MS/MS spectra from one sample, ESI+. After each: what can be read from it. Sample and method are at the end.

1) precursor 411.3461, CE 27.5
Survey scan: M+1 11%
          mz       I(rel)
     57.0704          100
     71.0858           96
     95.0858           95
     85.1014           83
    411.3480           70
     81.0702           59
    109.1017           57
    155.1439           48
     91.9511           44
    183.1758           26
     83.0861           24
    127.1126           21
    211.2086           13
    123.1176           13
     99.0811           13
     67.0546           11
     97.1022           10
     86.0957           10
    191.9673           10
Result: Fragments with one fitting formula: 123.1176 C9H15+, 109.1017 C8H13+, 97.1022 C7H13+, 95.0858 C7H11+, 86.0957 C5H12N+, 85.1014 C6H13+, 83.0861 C6H11+, 81.0702 C6H9+, 71.0858 C5H11+, 67.0546 C5H7+, 57.0704 C4H9+. No formula scored well. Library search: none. Eluted at 16.8 min.

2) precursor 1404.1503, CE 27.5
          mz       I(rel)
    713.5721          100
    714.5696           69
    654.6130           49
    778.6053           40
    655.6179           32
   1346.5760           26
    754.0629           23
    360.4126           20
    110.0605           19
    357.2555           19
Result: The ion is C86H156NaO12+. This ion alone may not settle the call. Much of the strong signal is not assigned to this ion. Eluted at 16.8 min.

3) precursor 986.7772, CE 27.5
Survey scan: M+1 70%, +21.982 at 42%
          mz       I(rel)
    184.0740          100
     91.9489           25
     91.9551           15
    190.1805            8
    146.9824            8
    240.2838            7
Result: Best ion formula, uncertain: C56H109NO10P+. Eluted at 17.0 min.
Fragment ions: 184.0740 C5H15NO4P+; 190.1805 C10H24NO2+

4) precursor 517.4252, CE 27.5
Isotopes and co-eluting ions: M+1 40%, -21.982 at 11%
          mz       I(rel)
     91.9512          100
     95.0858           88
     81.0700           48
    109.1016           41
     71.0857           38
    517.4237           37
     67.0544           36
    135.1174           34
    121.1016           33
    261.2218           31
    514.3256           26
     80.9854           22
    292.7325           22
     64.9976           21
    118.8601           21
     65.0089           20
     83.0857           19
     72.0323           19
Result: Fragments with one fitting formula: 135.1174 C10H15+, 121.1016 C9H13+, 109.1016 C8H13+, 95.0858 C7H11+, 83.0857 C6H11+, 81.0700 C6H9+, 71.0857 C5H11+, 67.0544 C5H7+. No formula scored well. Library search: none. Eluted at 17.0 min.

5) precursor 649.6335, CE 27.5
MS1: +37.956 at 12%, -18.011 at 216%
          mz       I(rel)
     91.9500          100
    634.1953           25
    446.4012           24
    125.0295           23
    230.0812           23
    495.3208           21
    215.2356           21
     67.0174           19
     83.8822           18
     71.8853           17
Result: Best ion formula, uncertain: C42H82NO3+. What was isolated is the M+1 isotope of that ion. Eluted at 17.0 min.

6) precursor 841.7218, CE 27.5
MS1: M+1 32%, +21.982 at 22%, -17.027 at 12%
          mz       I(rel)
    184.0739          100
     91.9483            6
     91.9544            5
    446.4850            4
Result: C49H98N2O6P+; most likely C49H97N2O6P as [M+H]+. No structure assigned. Eluted at 17.0 min.
Fragment ions: 184.0739 C5H15NO4P+

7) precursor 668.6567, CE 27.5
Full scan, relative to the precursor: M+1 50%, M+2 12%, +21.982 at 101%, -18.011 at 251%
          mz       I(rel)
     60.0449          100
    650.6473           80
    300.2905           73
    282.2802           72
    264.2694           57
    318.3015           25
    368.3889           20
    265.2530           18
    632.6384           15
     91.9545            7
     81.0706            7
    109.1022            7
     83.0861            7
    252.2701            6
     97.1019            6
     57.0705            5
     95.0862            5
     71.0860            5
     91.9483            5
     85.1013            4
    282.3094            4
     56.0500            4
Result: A weak lead: Cer 42:0;O3, C42H85NO4, [M+H]+. Eluted at 17.1 min.
Fragment ions: 56.0500 C3H6N+; 57.0705 C4H9+; 60.0449 C2H6NO+; 71.0860 C5H11+; 81.0706 C6H9+; 83.0861 C6H11+; 85.1013 C6H13+; 95.0862 C7H11+; 97.1019 C7H13+; 109.1022 C8H13+; 252.2701 C17H34N+; 264.2694 C18H34N+; 265.2530 C18H33O+; 282.2802 C18H36NO+; 300.2905 C18H38NO2+; 318.3015 C18H40NO3+; 368.3889 C24H50NO+; 632.6384 C42H82NO2+ (2 H2O lost); 650.6473 C42H84NO3+ (H2O lost)

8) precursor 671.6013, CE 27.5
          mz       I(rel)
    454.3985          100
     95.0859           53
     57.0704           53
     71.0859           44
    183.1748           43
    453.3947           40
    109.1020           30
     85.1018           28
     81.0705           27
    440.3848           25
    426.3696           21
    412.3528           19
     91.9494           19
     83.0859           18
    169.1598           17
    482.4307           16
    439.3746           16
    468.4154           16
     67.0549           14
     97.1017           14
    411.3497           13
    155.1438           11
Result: Best ion formula, uncertain: C40H80NO6+. What was isolated is the M+1 isotope of that ion. Eluted at 17.1 min.

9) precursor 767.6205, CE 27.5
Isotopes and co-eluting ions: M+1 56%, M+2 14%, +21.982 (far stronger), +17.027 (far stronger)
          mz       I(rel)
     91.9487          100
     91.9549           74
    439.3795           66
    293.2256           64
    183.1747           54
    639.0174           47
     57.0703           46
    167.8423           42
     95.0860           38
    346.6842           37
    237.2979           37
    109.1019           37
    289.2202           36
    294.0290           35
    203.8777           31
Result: Best ion formula, uncertain: C49H83O6+. This ion alone may not settle the call. Much of the strong signal is not assigned to this ion. Eluted at 17.1 min.

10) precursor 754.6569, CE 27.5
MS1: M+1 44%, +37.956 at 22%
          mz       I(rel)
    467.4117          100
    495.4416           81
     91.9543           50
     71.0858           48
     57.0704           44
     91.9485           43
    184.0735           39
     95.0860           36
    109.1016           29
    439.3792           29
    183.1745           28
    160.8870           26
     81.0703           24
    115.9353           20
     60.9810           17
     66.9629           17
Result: Fragments with one fitting formula: 109.1016 C8H13+, 95.0860 C7H11+, 81.0703 C6H9+, 71.0858 C5H11+, 57.0704 C4H9+. No formula scored well. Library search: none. Eluted at 17.2 min.

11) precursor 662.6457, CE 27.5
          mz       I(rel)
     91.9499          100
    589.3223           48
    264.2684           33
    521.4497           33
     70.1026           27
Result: Best ion formula, uncertain: C43H84NO3+. Much of the strong signal is not assigned to this ion. The spectrum may be mixed. Eluted at 17.2 min.

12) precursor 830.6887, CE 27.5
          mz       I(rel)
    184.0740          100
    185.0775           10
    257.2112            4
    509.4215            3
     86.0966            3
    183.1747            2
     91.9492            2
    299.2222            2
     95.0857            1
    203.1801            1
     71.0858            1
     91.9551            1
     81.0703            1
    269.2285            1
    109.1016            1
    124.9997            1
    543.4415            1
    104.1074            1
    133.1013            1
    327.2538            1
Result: [M+H]+ of PC O-40:2, C48H94NO7P. What was isolated is the M+2 isotope of that ion. The spectrum may be mixed. Eluted at 17.2 min.

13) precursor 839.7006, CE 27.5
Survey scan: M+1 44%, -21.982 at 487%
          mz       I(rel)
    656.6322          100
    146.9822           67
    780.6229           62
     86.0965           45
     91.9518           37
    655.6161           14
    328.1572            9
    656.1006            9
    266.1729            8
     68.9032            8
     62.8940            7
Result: C47H97N2NaO6P+; most likely C47H97N2O6P as [M+Na]+. No structure assigned. Eluted at 17.3 min.
Fragment ions: 86.0965 C5H12N+; 146.9822 C2H5NaO4P+; 266.1729 C13H25NNaO3+; 780.6229 C44H88NNaO6P+ (C3H9N lost)

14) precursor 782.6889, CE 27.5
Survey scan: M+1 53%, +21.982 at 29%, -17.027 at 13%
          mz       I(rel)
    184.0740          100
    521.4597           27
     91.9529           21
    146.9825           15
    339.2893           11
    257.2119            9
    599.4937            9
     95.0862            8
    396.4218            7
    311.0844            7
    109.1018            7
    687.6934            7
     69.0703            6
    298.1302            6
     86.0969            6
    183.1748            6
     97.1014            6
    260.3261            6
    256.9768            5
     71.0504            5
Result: Fragments with one fitting formula: 109.1018 C8H13+, 97.1014 C7H13+, 95.0862 C7H11+, 86.0969 C5H12N+, 69.0703 C5H9+. No formula scored well. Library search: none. Eluted at 17.3 min.

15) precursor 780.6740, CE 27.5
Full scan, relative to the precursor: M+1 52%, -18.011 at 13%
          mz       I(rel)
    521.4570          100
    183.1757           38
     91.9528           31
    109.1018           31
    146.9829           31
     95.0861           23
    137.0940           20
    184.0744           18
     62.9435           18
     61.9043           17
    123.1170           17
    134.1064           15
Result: Fragments with one fitting formula: 123.1170 C9H15+, 109.1018 C8H13+, 95.0861 C7H11+. No formula scored well. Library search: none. Eluted at 17.3 min.

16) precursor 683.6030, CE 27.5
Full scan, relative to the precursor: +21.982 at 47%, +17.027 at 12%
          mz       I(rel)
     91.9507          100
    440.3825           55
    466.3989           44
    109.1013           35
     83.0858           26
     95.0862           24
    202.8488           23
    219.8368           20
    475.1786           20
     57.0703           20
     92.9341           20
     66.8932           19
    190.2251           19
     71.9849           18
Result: Best ion formula, uncertain: C41H80NO6+. What was isolated is the M+1 isotope of that ion. Eluted at 17.3 min.

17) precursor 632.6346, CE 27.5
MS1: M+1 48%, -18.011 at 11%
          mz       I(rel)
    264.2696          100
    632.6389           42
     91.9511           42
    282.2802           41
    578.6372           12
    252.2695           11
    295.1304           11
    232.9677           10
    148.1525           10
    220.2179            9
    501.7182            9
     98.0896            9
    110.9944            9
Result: Best ion formula, uncertain: C42H82NO2+. Eluted at 17.3 min.
Fragment ions: 252.2695 C17H34N+; 264.2696 C18H34N+; 282.2802 C18H36NO+; 632.6389 precursor

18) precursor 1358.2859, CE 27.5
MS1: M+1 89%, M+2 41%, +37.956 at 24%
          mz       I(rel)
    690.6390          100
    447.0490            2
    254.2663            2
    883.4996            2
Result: The ion is C84H170N2NaO8+. This ion alone may not settle the call. Much of the strong signal is not assigned to this ion. Eluted at 17.4 min.

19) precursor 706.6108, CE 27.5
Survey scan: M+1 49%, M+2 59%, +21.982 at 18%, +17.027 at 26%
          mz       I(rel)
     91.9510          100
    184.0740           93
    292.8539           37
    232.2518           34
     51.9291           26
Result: Best ion formula, uncertain: C40H85NO6P+. Eluted at 17.4 min.

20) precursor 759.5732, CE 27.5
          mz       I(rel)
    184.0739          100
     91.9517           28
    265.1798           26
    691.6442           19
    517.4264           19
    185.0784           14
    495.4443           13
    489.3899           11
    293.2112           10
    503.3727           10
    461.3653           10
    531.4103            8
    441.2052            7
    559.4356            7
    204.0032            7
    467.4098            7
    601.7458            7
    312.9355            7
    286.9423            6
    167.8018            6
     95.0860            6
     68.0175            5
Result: [M+H]+ of PC 34:2, C42H80NO8P. What was isolated is the M+1 isotope of that ion. The spectrum may be mixed. Eluted at 17.4 min.

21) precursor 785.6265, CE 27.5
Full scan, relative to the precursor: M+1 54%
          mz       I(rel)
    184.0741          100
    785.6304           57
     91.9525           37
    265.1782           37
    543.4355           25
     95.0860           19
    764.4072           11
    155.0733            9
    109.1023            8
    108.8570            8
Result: Fragments with one fitting formula: 109.1023 C8H13+, 95.0860 C7H11+. No formula scored well. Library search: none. Eluted at 17.4 min.

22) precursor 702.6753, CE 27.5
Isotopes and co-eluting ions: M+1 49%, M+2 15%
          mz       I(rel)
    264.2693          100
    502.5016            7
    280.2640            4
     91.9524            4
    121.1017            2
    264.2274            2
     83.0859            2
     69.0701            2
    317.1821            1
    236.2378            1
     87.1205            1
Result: A weak lead: Cer 46:3;O2, C46H87NO3, [M+H]+. Eluted at 17.4 min.
Fragment ions: 264.2693 C18H34N+; 280.2640 C18H34NO+; 502.5016 C34H64NO+

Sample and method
Species: Mus musculus
Instrument: Thermo Q Exactive Orbitrap
Sample: material: blood plasma; treatment: vehicle; medium: linoleic acid-enriched diet; diet: LA; chromatography: Reversed phase; Thermo Acclaim C30 (150 x 2.1mm,3um)
Project: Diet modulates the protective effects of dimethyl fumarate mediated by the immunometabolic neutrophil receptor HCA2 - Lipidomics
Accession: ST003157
